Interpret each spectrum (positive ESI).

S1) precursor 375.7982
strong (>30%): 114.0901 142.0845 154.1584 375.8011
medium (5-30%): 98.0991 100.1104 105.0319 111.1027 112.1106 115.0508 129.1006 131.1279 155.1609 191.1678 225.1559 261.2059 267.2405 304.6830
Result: Fragments with one fitting formula: 154.1584 C10H20N+, 131.1279 C5H15N4+, 112.1106 C7H14N+, 100.1104 C6H14N+. No confident formula. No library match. RT = 601 s

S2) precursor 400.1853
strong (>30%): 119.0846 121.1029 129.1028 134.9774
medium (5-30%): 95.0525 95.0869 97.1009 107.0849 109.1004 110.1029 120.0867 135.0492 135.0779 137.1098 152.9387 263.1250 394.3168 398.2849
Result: Fragments with one fitting formula: 97.1009 C7H13+. No confident formula. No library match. RT = 544 s

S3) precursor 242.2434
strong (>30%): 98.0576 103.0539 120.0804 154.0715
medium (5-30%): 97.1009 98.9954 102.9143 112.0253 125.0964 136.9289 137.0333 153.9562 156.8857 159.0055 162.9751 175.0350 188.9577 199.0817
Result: No confident formula. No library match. RT = 636 s

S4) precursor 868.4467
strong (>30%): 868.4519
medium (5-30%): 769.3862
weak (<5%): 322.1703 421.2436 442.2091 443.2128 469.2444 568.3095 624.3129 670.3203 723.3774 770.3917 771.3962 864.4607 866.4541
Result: C45H63N7NaO9+; most likely C45H63N7O9 as [M+Na]+. No structure assigned. RT = 569 s

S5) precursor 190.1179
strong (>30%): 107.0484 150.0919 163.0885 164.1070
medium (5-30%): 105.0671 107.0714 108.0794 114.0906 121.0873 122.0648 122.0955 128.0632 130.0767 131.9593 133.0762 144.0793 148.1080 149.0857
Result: Precursor loses C2H2O to 148.1080. No confident formula. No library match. RT = 577 s

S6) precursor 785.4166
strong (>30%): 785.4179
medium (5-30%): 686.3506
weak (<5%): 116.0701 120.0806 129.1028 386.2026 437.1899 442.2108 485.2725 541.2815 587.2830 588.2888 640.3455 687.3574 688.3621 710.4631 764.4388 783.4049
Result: Fragments with one fitting formula: 120.0806 C8H10N+, 116.0701 C5H10NO2+. Possible markers: 120.0806 (phenylalanine immonium). No confident formula. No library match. RT = 553 s

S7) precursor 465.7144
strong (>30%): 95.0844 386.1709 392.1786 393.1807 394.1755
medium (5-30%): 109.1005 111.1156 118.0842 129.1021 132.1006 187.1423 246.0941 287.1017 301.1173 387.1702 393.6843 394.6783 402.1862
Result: Fragments with one fitting formula: 118.0842 C5H12NO2+, 111.1156 C8H15+. No confident formula. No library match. RT = 598 s

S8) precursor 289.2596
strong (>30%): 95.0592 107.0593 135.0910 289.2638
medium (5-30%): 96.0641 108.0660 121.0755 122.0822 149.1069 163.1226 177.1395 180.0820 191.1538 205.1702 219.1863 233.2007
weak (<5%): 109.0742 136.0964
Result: Formula candidates: C19H33N2+, score 0.18. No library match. RT = 823 s

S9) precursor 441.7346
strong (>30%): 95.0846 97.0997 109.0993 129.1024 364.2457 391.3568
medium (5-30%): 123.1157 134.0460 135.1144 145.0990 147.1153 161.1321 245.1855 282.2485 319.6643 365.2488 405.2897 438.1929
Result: Fragments with one fitting formula: 97.0997 C7H13+. No confident formula. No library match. RT = 584 s

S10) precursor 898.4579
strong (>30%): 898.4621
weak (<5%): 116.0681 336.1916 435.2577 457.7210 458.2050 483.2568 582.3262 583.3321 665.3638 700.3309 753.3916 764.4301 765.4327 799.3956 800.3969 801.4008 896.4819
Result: Tentative composition C46H65N7NaO10+. This ion alone may not settle the call. RT = 554 s

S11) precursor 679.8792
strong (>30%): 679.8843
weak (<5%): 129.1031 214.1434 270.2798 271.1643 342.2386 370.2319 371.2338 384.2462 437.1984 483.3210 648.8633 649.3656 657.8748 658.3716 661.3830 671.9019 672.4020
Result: No confident formula. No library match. RT = 561 s

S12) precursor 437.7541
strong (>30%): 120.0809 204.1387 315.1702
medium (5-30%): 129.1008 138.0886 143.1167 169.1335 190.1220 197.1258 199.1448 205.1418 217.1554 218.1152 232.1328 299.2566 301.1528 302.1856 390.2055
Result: No confident formula. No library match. RT = 600 s

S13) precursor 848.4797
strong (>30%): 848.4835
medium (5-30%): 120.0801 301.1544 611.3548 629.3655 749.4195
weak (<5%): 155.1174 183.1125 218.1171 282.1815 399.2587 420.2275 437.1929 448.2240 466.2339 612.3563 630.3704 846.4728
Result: Tentative composition C45H64N7O9+. The selected precursor is its M+2 isotope peak. RT = 566 s

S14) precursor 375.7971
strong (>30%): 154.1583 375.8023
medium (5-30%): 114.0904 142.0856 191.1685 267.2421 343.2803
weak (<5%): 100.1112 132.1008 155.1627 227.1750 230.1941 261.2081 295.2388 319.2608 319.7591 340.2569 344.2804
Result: Fragments with one fitting formula: 154.1583 C10H20N+, 100.1112 C6H14N+. No confident formula. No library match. RT = 567 s

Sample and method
Organism or sample type: Photorhabdus or Xenorhabdus
MS platform: impact
Preparation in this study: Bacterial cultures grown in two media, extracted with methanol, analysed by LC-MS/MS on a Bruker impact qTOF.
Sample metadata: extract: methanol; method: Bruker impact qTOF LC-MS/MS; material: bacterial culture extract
Project: PhotoXeno Thai screen
Repository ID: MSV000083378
